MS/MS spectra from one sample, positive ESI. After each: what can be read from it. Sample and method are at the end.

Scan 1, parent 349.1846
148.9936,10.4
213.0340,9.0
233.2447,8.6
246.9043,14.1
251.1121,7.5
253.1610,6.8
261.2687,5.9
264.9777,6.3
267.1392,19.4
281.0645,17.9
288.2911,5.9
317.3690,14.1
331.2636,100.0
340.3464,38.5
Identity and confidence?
Ion formula C14H30NaO8+; adduct and structure open. Another ion of the same compound would help confirm this. Some main peaks are unassigned, so the spectrum may be mixed. It comes off at 2.6 min.

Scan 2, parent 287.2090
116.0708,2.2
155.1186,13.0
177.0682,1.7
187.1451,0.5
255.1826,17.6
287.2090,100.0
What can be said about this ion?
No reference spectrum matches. Candidate ion formulas, none certain: C13H27N4O3+, score 0.29. Losses from the precursor: CH4O to 255.1826. Low-mass fragments fit 155.1186 C8H15N2O+, 116.0708 C5H10NO2+. It comes off at 2.7 min.

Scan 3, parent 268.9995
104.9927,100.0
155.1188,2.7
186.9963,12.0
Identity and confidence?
Reads as salt cluster ion (C6H9O6Na4+). This scan alone may not settle the call. It comes off at 2.7 min.

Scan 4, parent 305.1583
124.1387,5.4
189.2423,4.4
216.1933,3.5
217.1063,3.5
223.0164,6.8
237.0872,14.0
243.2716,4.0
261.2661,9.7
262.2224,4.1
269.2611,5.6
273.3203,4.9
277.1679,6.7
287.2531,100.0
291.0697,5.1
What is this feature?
Ion formula C12H26NaO7+; adduct and structure open. Another ion of the same compound would help confirm this. Some main peaks are unassigned, so the spectrum may be mixed. It comes off at 2.7 min.

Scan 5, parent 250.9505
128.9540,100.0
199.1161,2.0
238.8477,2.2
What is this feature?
Reads as inorganic or metal-containing ion. It comes off at 2.9 min.

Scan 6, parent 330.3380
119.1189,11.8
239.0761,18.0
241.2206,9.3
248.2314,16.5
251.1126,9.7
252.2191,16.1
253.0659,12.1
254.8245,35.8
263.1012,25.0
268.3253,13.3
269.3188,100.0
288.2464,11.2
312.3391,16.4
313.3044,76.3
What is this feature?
Tentative composition C20H44NO2+. Some main peaks are unassigned, so the spectrum may be mixed. It comes off at 3.0 min.

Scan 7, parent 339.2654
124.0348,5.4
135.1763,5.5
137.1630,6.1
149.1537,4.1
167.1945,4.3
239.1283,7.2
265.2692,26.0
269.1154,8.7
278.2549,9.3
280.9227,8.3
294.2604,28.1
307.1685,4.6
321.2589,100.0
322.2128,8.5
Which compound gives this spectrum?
Tentative composition C19H35N2O3+. This scan alone may not settle the call. It comes off at 3.0 min.

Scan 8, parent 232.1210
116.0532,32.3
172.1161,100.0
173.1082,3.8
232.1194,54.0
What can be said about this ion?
Tentative composition C11H22NS2+. It comes off at 3.0 min.

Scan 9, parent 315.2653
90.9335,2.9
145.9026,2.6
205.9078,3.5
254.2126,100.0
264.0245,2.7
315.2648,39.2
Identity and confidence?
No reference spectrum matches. Candidate ion formulas, none certain: C17H35N2O3+, score 0.43. It comes off at 3.0 min.

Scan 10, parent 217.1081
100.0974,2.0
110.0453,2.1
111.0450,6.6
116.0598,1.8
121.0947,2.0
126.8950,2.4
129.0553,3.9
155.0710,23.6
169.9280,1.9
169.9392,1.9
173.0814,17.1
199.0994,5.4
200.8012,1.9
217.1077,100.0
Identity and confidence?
Tentative composition C10H17O5+. The call may need more than this one scan. It comes off at 3.0 min.
Possible structures (probability): bis(2-hydroxyethyl) hexanedioate, O=C(CCCCC(=O)OCCO)OCCO as [M+H-H2O]+, p=0.09; Lactone G (AA-DEG), O=C1CCCCC(=O)OCCOCCO1 as [M+H]+, p=0.09; 6-[2-(2-hydroxyethoxy)ethoxy]-6-oxohexanoic acid, O=C(O)CCCCC(=O)OCCOCCO as [M+H-H2O]+, p=0.06; something else, p=0.76

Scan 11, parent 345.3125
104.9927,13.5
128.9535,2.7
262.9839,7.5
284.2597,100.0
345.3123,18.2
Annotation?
Tentative composition C19H41N2O3+. It comes off at 3.1 min.
Possible structures for C19H40N2O3 [M+H]+ (probability): C[N+](C)([O-])CCCNC(=O)CCCCCCCCCCCCCO (in silico), p=0.13; something else, p=0.87

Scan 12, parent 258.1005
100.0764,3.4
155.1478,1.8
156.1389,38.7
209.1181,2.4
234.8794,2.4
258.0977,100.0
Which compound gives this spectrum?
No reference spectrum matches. No confident formula. Low-mass fragments fit 100.0764 C5H10NO+. It comes off at 3.2 min.

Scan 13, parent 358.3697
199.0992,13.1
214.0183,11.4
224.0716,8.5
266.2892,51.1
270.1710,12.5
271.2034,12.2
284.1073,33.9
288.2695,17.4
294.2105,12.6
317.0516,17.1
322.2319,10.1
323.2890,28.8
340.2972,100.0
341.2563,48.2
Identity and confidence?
Tentative composition C22H48NO2+. This scan alone may not settle the call. Some main peaks are unassigned, so the spectrum may be mixed. It comes off at 3.2 min.

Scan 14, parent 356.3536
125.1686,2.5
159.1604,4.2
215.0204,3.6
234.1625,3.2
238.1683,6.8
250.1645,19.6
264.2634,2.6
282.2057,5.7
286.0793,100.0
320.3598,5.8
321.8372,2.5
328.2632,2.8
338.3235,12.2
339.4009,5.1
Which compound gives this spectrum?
Tentative composition C22H46NO2+. Some main peaks are unassigned, so the spectrum may be mixed. It comes off at 3.3 min.

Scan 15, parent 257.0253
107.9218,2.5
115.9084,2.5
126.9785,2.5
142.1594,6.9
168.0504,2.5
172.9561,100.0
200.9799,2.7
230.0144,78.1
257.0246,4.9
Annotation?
Likely formula C11H10Cl2N2O ([M+H]+, ion C11H11Cl2N2O+). Class: Benzene and substituted derivatives. This scan alone may not settle the call. It comes off at 3.3 min.

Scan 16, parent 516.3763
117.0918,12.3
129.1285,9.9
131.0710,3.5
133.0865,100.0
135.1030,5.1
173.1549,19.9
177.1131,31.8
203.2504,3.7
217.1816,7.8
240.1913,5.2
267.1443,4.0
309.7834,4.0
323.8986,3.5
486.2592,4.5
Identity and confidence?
Tentatively CCCCCCOCCOCCOCCOCCOCCOCCOCCOCCOCCO (C24H50O10, [M+NH4]+). Class: Organooxygen compounds. It comes off at 3.4 min.
Possible structures for C24H50O10 [M+NH4]+ (probability): CCCCCCOCCOCCOCCOCCOCCOCCOCCOCCOCCO, p=0.61; CCC(C)CCOCCOCCOCCOCCOCCOCCOCCOCCOCCO (in silico), p=0.03; something else, p=0.36

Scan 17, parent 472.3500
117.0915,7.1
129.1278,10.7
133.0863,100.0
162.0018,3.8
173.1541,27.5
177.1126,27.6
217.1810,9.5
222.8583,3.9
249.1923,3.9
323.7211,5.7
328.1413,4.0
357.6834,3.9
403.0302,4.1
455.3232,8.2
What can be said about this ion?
Tentatively CCCCCCOCCOCCOCCOCCOCCOCCOCCOCCO (C22H46O9, [M+NH4]+). Class: Organooxygen compounds. It comes off at 3.5 min.
Possible structures for C22H46O9 [M+NH4]+ (probability): CCCCCCOCCOCCOCCOCCOCCOCCOCCOCCO, p=0.63; CCC(C)CCOCCOCCOCCOCCOCCOCCOCCOCCO, p=0.08; something else, p=0.29

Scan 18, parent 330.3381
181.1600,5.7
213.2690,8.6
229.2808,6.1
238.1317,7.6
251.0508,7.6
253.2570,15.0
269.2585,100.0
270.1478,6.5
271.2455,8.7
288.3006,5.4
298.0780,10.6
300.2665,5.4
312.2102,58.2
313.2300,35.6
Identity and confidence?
Tentative composition C20H44NO2+. Some main peaks are unassigned, so the spectrum may be mixed. It comes off at 3.5 min.

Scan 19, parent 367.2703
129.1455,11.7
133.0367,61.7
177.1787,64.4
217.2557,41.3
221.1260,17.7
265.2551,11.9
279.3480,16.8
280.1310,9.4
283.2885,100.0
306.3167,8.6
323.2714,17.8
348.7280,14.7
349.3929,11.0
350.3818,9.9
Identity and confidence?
Ion formula C18H39O7+; adduct and structure open. This scan alone may not settle the call. Some main peaks are unassigned, so the spectrum may be mixed. It comes off at 3.6 min.

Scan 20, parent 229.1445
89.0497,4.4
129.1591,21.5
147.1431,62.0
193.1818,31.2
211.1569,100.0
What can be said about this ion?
Tentative composition C12H21O4+. This scan alone may not settle the call. Some main peaks are unassigned, so the spectrum may be mixed. It comes off at 3.6 min.

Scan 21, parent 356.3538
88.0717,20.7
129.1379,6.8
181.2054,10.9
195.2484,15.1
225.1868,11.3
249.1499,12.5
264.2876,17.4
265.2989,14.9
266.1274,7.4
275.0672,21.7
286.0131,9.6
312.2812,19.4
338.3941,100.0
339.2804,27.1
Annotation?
Tentative composition C22H46NO2+. Some main peaks are unassigned, so the spectrum may be mixed. It comes off at 3.6 min.

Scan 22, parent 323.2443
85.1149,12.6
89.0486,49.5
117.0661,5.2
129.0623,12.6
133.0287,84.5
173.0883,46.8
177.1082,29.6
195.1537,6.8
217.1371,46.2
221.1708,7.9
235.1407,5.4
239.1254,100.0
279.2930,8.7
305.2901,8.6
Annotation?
Ion formula C16H35O6+; adduct and structure open. This scan alone may not settle the call. Some main peaks are unassigned, so the spectrum may be mixed. It comes off at 3.7 min.

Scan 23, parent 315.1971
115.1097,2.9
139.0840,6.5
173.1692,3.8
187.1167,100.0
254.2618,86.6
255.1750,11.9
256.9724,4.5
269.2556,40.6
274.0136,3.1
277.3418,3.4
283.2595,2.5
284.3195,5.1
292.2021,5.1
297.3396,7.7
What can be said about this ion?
Tentative composition C20H27O3+. This scan alone may not settle the call. Some main peaks are unassigned, so the spectrum may be mixed. It comes off at 3.8 min.

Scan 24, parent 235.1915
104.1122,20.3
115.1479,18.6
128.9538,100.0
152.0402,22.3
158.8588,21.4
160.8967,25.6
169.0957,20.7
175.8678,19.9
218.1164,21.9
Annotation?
Tentative composition C12H27O4+. This scan alone may not settle the call. It comes off at 3.8 min.

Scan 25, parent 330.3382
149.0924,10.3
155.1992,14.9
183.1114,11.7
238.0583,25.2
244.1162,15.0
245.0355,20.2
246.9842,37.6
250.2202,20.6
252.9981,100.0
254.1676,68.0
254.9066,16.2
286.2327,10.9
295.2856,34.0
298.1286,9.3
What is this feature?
Tentative composition C20H44NO2+. This scan alone may not settle the call. Some main peaks are unassigned, so the spectrum may be mixed. It comes off at 3.9 min.

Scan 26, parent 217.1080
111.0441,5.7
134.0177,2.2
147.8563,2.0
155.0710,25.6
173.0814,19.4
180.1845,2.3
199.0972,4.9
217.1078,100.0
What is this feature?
Tentative composition C10H17O5+. The call may need more than this one scan. It comes off at 3.9 min.
Possible structures (probability): bis(2-hydroxyethyl) hexanedioate, O=C(CCCCC(=O)OCCO)OCCO as [M+H-H2O]+, p=0.09; Lactone G (AA-DEG), O=C1CCCCC(=O)OCCOCCO1 as [M+H]+, p=0.09; 6-[2-(2-hydroxyethoxy)ethoxy]-6-oxohexanoic acid, O=C(O)CCCCC(=O)OCCOCCO as [M+H-H2O]+, p=0.06; something else, p=0.76

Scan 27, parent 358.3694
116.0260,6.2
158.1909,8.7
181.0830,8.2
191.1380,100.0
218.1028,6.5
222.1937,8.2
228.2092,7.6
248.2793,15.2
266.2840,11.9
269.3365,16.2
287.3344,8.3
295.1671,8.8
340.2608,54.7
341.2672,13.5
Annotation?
Tentative composition C22H48NO2+. Some main peaks are unassigned, so the spectrum may be mixed. It comes off at 4.1 min.

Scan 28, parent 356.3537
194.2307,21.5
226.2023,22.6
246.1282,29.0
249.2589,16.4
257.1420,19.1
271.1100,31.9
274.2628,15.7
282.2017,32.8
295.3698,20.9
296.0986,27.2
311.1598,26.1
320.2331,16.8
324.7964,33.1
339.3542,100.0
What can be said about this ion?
Tentative composition C22H46NO2+. Some main peaks are unassigned, so the spectrum may be mixed. It comes off at 4.2 min.

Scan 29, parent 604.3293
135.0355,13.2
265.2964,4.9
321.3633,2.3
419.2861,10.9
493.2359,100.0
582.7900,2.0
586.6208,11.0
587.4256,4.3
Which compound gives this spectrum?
Ion formula C36H46NO7+; adduct and structure open. This scan alone may not settle the call. It comes off at 4.3 min.

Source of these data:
Sample origin: Homo sapiens
Mass spectrometer: LTQ Orbitrap Velos
Treatment: viral protein orf7b plasmid
Material: cells
Strain: HEK293T
Time: 48 h
Study: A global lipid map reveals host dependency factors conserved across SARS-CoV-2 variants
